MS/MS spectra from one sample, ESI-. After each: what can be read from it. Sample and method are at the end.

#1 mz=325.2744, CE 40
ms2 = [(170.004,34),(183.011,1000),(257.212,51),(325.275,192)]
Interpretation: Best ion formula, uncertain: C20H37O3-. The spectrum may be mixed. RT = 9.0 min

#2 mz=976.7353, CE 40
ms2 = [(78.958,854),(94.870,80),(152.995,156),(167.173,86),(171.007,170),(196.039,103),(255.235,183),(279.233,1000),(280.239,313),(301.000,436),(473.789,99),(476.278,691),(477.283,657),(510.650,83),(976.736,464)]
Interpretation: Best ion formula, uncertain: C57H103NO9P-. This scan alone may not settle the call. The spectrum may be mixed. RT = 9.0 min

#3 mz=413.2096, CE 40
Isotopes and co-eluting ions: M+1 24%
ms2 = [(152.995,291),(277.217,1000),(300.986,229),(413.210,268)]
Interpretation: Best ion formula, uncertain: C21H34O6P-. Another ion of the same compound would help confirm this. RT = 9.0 min

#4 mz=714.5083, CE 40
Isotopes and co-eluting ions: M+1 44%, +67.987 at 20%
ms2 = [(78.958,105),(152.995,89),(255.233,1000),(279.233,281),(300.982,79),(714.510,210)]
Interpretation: Ion formula C39H73NO8P-; adduct and structure open. This scan alone may not settle the call. RT = 9.0 min

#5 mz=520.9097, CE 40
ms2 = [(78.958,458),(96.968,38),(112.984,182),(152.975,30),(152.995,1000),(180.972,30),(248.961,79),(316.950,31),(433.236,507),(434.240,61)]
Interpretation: Reads as inorganic or metal-containing ion. (p = 0.80) The spectrum may be mixed. RT = 9.0 min

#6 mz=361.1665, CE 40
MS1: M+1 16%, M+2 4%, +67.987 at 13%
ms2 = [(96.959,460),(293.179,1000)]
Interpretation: Ion formula C15H30NaO6S-; adduct and structure open. Another ion of the same compound would help confirm this. RT = 9.0 min

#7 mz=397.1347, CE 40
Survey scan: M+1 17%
ms2 = [(59.013,475,"C2H3O2-"),(71.013,286,"C3H3O2-"),(73.029,84,"C3H5O2-"),(83.013,54,"C4H3O2-"),(85.029,83,"C4H5O2-"),(87.008,71,"C3H3O3-"),(89.023,379,"C3H5O3-"),(96.960,53),(97.029,88,"C5H5O2-"),(101.023,299,"C4H5O3-"),(113.023,159,"C5H5O3-"),(119.034,164,"C4H7O4-"),(125.024,136,"C6H5O3-"),(133.051,47),(143.036,57),(161.047,76),(235.082,114),(397.135,1000,"C15H25O12- (precursor)")]
Interpretation: Ion C15H25O12-, likely [M-H]- of C15H26O12; structure open. (p = 0.87). RT = 9.0 min

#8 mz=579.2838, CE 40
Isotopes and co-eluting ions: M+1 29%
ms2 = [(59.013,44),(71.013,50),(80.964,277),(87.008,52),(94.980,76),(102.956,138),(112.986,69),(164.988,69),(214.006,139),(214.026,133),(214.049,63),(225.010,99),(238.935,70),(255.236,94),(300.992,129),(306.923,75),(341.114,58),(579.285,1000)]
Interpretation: No confident match or formula. RT = 9.0 min

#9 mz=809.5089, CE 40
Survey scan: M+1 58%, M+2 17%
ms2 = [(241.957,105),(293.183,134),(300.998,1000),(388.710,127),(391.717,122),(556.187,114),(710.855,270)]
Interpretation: Best ion formula, uncertain: C41H76O13P-. What was isolated is the M+2 isotope of that ion. RT = 9.0 min

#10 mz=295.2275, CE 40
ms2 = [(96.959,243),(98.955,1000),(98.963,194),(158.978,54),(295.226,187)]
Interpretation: Best ion formula, uncertain: C18H31O3-. May be an in-source fragment. The spectrum may be mixed. RT = 9.1 min

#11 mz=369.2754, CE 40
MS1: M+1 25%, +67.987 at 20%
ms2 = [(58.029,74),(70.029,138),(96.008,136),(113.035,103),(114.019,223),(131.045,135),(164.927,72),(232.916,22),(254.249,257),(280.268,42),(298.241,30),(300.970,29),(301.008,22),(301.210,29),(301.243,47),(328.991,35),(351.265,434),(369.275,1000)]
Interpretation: Unknown. RT = 9.1 min

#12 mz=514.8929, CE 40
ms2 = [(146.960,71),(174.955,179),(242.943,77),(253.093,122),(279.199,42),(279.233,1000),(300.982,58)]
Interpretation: Reads as inorganic or metal-containing ion. This scan alone may not settle the call. (p = 0.78) The spectrum may be mixed. RT = 9.1 min

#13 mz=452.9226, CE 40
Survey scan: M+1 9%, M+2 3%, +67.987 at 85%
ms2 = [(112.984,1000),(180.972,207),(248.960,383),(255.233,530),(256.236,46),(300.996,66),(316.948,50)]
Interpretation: Reads as inorganic or metal-containing ion. (p = 0.80). RT = 9.1 min

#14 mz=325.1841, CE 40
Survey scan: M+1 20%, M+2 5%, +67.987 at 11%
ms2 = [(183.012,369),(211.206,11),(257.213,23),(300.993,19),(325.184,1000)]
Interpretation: Formula candidates: C18H29O3S- 0.79. If right, neutral C18H30O3S, [M-H]-. RT = 9.1 min

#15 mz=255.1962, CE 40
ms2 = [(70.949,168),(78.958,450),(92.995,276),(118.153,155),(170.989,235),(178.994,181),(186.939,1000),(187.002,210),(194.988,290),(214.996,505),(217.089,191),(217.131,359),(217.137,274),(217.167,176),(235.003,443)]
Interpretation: Best ion formula, uncertain: C15H27O3-. This scan alone may not settle the call. The spectrum may be mixed. RT = 9.1 min

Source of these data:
Organism or sample type: Triticum aestivum
Acquired on: Thermo Q Exactive HF-X Orbitrap
Study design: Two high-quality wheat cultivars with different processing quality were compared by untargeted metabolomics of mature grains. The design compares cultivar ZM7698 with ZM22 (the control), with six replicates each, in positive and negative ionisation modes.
Sample: extract: 80% methanol; method: negative polarity, C18; strain: Zhoumai 22; material: grain; sample source: wheat grains
Title: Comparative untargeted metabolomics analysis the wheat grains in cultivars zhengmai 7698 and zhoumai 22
